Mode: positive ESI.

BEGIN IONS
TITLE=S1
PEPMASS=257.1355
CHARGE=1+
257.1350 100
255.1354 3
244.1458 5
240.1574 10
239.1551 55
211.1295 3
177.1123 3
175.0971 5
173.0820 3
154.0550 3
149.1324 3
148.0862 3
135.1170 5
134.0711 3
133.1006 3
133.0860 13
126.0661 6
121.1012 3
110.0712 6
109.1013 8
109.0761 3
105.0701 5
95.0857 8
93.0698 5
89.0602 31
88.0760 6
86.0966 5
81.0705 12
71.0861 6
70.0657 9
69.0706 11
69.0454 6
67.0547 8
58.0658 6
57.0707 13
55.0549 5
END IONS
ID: By mass alone: 134.0711 C7H8N3+, 133.0860 C6H13O3+, 126.0661 C5H8N3O+, 121.1012 C9H13+, 110.0712 C5H8N3+, 109.0761 C6H9N2+, 105.0701 C8H9+, 95.0857 C7H11+, 93.0698 C7H9+, 89.0602 C4H9O2+, 88.0760 C4H10NO+, 81.0705 C6H9+, 71.0861 C5H11+, 69.0706 C5H9+, 67.0547 C5H7+, 58.0658 C3H8N+, 55.0549 C4H7+. Often a marker: 133.0860 (polyethylene glycol unit), 89.0602 (polyethylene glycol unit); isomers are possible. Formula: undetermined. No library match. Retention time: 4.3 min.

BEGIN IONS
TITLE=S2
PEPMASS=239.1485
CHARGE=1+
239.1489 13 C10H23O6+ precursor
195.1236 7 C8H19O5+
177.1121 8 C8H17O4+ (*CCOCCOCCOCCO)
151.0965 4 C6H15O4+ (*OCCOCCOCCO)
133.0859 42 C6H13O3+ (*CCOCCOCCO)
126.0660 6
89.0601 100 C4H9O2+ (*CCOCCO)
81.0704 7 C6H9+
73.0653 6 C4H9O+
73.0290 10 C3H5O2+
70.0657 5
69.0453 4
67.0550 4 C5H7+
59.0498 5 C3H7O+
57.0706 4 C4H9+
END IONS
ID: Likely pentaethylene glycol, OCCOCCOCCOCCOCCO (C10H22O6, [M+H]+). (p = 0.76). Retention time: 4.4 min.
Possible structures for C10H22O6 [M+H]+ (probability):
76% pentaethylene glycol, OCCOCCOCCOCCOCCO
24% something else

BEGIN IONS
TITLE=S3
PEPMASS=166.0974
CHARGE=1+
166.0970 27 C8H12N3O+ precursor
164.1430 7
164.1180 6
150.1025 13
149.0459 4
148.0867 24 C8H10N3+
138.1022 7 C7H12N3+
135.1041 4
126.1029 4
125.0822 85
124.0870 100 C6H10N3+
123.0918 11 C7H11N2+
123.0791 6
122.0714 15 C6H8N3+
120.0809 7
112.0874 4 C5H10N3+
111.0918 7 C6H11N2+
110.0719 4 C5H8N3+
109.0763 15 C6H9N2+
107.0606 19 C6H7N2+
98.0717 5 C4H8N3+
97.0765 8 C5H9N2+
95.0607 5 C5H7N2+
85.0765 5 C4H9N2+
84.0450 5 C4H6NO+
83.0609 38 C4H7N2+
83.0245 6 C3H3N2O+
82.0656 7 C5H8N+
81.0452 6 C4H5N2+
70.0657 6 C4H8N+
69.0454 6 C3H5N2+
68.0501 6 C4H6N+
59.0611 10 C2H7N2+
56.0502 7 C3H6N+
END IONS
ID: Ion C8H12N3O+, likely [M+H]+ of C8H11N3O; structure open. (p = 0.85). Retention time: 4.3 min.
Possible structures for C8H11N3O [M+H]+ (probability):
9% N-(2,5-dimethylpyrimidin-4-yl)acetamide, CC(=O)Nc1nc(C)ncc1C (in silico)
4% CC(=O)Nc1cnc(C)nc1C (in silico)
4% CC(=O)Nc1nc(C)cnc1C (in silico)
83% something else

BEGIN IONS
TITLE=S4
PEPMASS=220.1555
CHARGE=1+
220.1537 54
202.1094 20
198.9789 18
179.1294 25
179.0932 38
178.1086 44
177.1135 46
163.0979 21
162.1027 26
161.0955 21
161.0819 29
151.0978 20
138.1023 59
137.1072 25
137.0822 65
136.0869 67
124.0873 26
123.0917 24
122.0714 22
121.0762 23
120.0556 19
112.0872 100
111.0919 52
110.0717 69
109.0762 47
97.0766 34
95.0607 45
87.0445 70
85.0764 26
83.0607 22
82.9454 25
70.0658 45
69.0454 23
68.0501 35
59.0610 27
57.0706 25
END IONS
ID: Mass differences fit C3H6 to 178.1086, C3H9N to 161.0819. By mass alone: 163.0979 C8H11N4+, 162.1027 C9H12N3+, 151.0978 C7H11N4+, 138.1023 C7H12N3+, 137.1072 C8H13N2+, 137.0822 C6H9N4+, 136.0869 C7H10N3+, 124.0873 C6H10N3+, 123.0917 C7H11N2+, 122.0714 C6H8N3+, 121.0762 C7H9N2+, 120.0556 C6H6N3+, 112.0872 C5H10N3+, 111.0919 C6H11N2+, 110.0717 C5H8N3+, 109.0762 C6H9N2+, 97.0766 C5H9N2+, 95.0607 C5H7N2+, 87.0445 C4H7O2+, 85.0764 C4H9N2+, 83.0607 C4H7N2+, 70.0658 C4H8N+, 69.0454 C3H5N2+, 59.0610 C2H7N2+. Often a marker: 110.0717 (histidine immonium), 70.0658 (proline immonium); isomers are possible. Formula: undetermined. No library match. Retention time: 4.4 min.

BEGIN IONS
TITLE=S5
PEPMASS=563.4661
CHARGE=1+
507.4048 7 C31H55O5+
293.1748 19 C17H25O4+
255.2309 9
238.1147 13
237.1118 95 C13H17O4+
210.1205 11
209.1171 100 C12H17O3+
201.0042 9
191.1064 19 C12H15O2+
181.1215 10
181.0493 9 C9H9O4+
177.1117 6
153.0547 22 C8H9O3+
133.0861 14
125.0595 8 C7H9O2+
114.0912 7
111.0443 22 C6H7O2+
109.0284 6 C6H5O2+
107.0494 30 C7H7O+
95.0859 7 C7H11+
93.0700 8 C7H9+
89.0602 26
87.0446 11 C4H7O2+
83.0495 10 C5H7O+
81.0704 10 C6H9+
73.0473 5
73.0288 8 C3H5O2+
71.0860 9 C5H11+
69.0704 6 C5H9+
67.0547 7 C5H7+
60.0564 13
57.0706 29 C4H9+
55.0550 8 C4H7+
END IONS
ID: Best ion formula, uncertain: C35H63O5+. (p = 0.57). Retention time: 4.4 min.

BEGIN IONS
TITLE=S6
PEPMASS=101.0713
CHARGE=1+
101.0713 7 C4H9N2O+ precursor
99.0920 12
99.0556 7
83.0860 4
82.0656 10
74.0970 8
60.0451 8 C2H6NO+
59.0611 100 C2H7N2+
58.0658 11 C3H8N+
57.0706 5
56.0502 10 C3H6N+
55.0550 4
END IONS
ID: Ion C4H9N2O+, likely [M+H]+ of C4H8N2O; structure open. (p = 0.82). Retention time: 4.3 min.

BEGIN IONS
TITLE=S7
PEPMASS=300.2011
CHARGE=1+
298.3458 24
298.3088 10
284.1777 9
283.1747 74 C12H27O7+
177.1128 16
133.0858 48 C6H13O3+
103.0393 18 C4H7O3+
95.0859 5 C7H11+
89.0601 100 C4H9O2+
87.0444 17 C4H7O2+
81.0704 9 C6H9+
70.0657 10
69.0705 4 C5H9+
57.0706 12 C4H9+
END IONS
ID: [M+NH4]+ of C12H26O7; probably Hexaethylene glycol, OCCOCCOCCOCCOCCOCCO or a near isomer. Class: Organooxygen compounds. (p = 0.77). Retention time: 4.4 min.
Possible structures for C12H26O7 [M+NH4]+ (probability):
43% Hexaethylene glycol, OCCOCCOCCOCCOCCOCCO
57% something else

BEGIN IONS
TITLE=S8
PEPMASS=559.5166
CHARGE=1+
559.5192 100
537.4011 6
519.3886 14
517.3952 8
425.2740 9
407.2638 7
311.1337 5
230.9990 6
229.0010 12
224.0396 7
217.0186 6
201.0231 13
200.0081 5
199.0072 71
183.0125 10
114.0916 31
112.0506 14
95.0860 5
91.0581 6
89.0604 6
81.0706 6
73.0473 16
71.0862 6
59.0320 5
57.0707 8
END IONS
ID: By mass alone: 114.0916 C6H12NO+, 112.0506 C4H6N3O+, 95.0860 C7H11+, 89.0604 C4H9O2+, 81.0706 C6H9+, 71.0862 C5H11+. Formula: undetermined. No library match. Retention time: 4.3 min.

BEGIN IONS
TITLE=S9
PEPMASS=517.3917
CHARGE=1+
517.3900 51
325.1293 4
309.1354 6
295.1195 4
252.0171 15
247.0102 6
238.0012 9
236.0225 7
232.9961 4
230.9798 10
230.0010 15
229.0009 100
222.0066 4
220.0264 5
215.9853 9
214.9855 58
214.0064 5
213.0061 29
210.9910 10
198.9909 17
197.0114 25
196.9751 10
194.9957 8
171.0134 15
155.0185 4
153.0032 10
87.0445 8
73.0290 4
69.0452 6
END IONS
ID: By mass alone: 87.0445 C4H7O2+, 69.0452 C3H5N2+. Formula: undetermined. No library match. Retention time: 4.4 min.

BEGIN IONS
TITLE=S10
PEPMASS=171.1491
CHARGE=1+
171.1490 100
153.0697 4
124.0873 8
113.1074 5 C6H13N2+
111.0917 8 C6H11N2+
98.0716 4
93.0577 57 C6H7N+•
92.0499 38 C6H6N+
89.0713 82 C3H9N2O+
83.0860 22 C6H11+
72.0450 85 C3H6NO+
65.0393 3 C5H5+
59.0611 5 C2H7N2+
55.0550 15 C4H7+
END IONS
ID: Ion C9H19N2O+, likely [M+H]+ of C9H18N2O; structure open. (p = 0.89). Retention time: 4.4 min.
Possible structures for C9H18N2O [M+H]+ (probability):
36% 3-Cyclohexyl-1,1-dimethylurea, CN(C)C(=O)NC1CCCCC1
64% something else

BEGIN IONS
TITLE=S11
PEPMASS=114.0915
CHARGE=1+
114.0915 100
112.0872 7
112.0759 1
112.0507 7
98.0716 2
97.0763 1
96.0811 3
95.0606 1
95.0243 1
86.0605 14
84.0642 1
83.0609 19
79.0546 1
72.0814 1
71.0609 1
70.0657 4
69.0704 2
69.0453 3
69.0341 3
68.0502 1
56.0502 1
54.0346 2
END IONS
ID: Ion C6H12NO+, likely [M+H]+ of C6H11NO; structure open. Retention time: 4.3 min.

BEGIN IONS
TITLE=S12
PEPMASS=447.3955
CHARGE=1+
89.0601 5
85.1016 26 C6H13+
82.9897 100 H4O3P+
71.0861 52 C5H11+
57.0706 56 C4H9+
END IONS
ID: Ion C26H56O3P+, likely [M+H]+ of C26H55O3P; structure open. (p = 0.88). Retention time: 4.4 min.
Possible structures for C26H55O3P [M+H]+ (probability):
30% ditridecyl hydrogen phosphite, CCCCCCCCCCCCCOP(O)OCCCCCCCCCCCCC
7% bis(11-methyldodecyl) hydrogen phosphite, CC(C)CCCCCCCCCCOP(O)OCCCCCCCCCCC(C)C
4% octyl bis(3,5,5-trimethylhexyl) phosphite, CCCCCCCCOP(OCCC(C)CC(C)(C)C)OCCC(C)CC(C)(C)C
4% decyl dioctyl phosphite, CCCCCCCCCCOP(OCCCCCCCC)OCCCCCCCC
3% CC(C)CCCCCCCOP(OCCCCCC(C)C)OCCCCCC(C)C (in silico)
52% something else

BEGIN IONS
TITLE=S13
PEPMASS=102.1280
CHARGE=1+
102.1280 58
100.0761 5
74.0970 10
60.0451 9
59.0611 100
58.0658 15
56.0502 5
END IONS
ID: Composition C6H16N+; not identified further. Much of the strong signal is not assigned to this ion. Retention time: 4.3 min.

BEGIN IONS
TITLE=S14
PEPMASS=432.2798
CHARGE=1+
430.4408 5
430.3834 16
415.2525 34
311.2935 13
177.1127 12 C8H17O4+
175.0966 4 C8H15O4+
165.0909 18 C10H13O2+
155.0105 6
135.0802 5 C9H11O+
133.0859 49 C6H13O3+
131.0701 5 C6H11O3+
119.0855 15 C9H11+
109.1018 4 C8H13+
95.0859 7 C7H11+
89.0602 100 C4H9O2+
87.0445 28 C4H7O2+
81.0705 13 C6H9+
73.0291 5 C3H5O2+
71.0861 6 C5H11+
69.0705 11 C5H9+
69.0453 78
67.0547 9 C5H7+
57.0707 21 C4H9+
55.0550 5 C4H7+
END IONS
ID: Best ion formula, uncertain: C18H42NO10+. (p = 0.73). Retention time: 4.4 min.

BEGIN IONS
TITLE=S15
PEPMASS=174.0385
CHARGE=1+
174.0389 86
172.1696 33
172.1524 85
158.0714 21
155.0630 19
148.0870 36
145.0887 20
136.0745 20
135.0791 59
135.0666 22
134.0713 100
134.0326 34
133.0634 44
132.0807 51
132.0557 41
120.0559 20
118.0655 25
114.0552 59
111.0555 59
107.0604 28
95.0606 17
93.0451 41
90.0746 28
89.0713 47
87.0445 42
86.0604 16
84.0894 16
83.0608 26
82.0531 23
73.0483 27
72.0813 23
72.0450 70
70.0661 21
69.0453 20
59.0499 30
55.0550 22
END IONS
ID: By mass alone: 114.0552 C5H8NO2+, 111.0555 C5H7N2O+, 107.0604 C6H7N2+, 95.0606 C5H7N2+, 87.0445 C4H7O2+, 86.0604 C4H8NO+, 72.0450 C3H6NO+, 69.0453 C3H5N2+, 59.0499 C3H7O+. Formula: undetermined. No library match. Retention time: 4.4 min.

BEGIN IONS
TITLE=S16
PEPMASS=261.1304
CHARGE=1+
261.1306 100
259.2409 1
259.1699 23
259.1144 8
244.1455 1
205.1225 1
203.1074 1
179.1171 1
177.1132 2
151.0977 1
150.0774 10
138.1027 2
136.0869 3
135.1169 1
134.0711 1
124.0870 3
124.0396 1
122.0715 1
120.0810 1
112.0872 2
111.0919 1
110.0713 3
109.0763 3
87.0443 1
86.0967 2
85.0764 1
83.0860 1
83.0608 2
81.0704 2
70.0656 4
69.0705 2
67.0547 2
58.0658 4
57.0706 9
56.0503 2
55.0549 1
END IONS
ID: By mass alone: 138.1027 C7H12N3+, 136.0869 C7H10N3+, 135.1169 C10H15+, 124.0870 C6H10N3+, 110.0713 C5H8N3+, 81.0704 C6H9+, 69.0705 C5H9+, 67.0547 C5H7+, 58.0658 C3H8N+, 55.0549 C4H7+. Formula: undetermined. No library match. Retention time: 4.4 min.

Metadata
Acquired on: Q Exactive
Sample: method: C8 column, positive mode, Q Exactive; run type: blank
Data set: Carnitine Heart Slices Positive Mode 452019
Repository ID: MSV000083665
